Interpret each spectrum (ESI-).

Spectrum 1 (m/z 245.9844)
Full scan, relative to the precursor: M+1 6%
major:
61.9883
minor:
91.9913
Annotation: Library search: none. Candidate ion formulas, none certain: C4H9NO7PS-, score 0.16. RT 12.5 min. Energy setting: 53.

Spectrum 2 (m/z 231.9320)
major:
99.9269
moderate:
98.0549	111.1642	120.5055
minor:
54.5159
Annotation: Likely inorganic or metal-containing ion. A better scan would help confirm this. (p = 0.78). RT 12.5 min. Energy setting: 53.

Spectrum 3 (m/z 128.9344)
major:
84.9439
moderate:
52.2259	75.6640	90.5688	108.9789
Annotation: Likely inorganic or metal-containing ion. A better scan would help confirm this. (p = 0.78) The spectrum may be mixed. RT 12.5 min. Energy setting: 53.

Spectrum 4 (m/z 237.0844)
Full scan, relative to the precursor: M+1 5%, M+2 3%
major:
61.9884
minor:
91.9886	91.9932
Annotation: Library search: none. Candidate ion formulas, none certain: C6H13N4O6-, score 0.11. RT 12.6 min. Energy setting: 53.

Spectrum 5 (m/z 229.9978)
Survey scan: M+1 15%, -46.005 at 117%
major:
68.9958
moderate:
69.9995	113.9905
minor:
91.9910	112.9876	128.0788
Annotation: Best ion formula, uncertain: C4H3F6O4-. What was isolated is the M+1 isotope of that ion. (p = 0.67). RT 12.6 min. Energy setting: 53.

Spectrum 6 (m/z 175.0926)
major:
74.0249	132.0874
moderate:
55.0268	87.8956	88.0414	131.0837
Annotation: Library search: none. Formula: undetermined. Mass differences fit HNCO to 132.0874. The spectrum may be mixed. RT 12.6 min. Energy setting: 53.

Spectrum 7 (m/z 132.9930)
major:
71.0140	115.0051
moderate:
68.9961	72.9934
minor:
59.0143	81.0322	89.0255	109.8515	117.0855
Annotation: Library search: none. Formula: undetermined. Fragments with one fitting formula: 71.0140 C3H3O2-. The spectrum may be mixed. RT 12.6 min. Energy setting: 53.

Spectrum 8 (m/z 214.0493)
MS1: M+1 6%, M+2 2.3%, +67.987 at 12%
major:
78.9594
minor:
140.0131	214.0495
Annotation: Likely glycerol-3-phosphoethanolamine, NCCOP(=O)(O)OCC(O)CO (C5H14NO6P, [M-H]-). Class: Glycerophospholipids. (p = 0.77). RT 12.6 min. Energy setting: 53.
Chance of each structure for C5H14NO6P [M-H]-: glycerol-3-phosphoethanolamine, NCCOP(=O)(O)OCC(O)CO: 0.77; NCCOP(=O)(O)OC(CO)CO (in silico): 0.03; other: 0.20

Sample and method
MS platform: Thermo Q Exactive Orbitrap
Sample metadata: run type: pooled QC; treatment group: Quality Control; sample source: Quality Control; material: Duodenum; chromatography: HILIC; Merck SeQuant ZIC-HILIC (150 x 2.1 mm, 5 µm)
Title: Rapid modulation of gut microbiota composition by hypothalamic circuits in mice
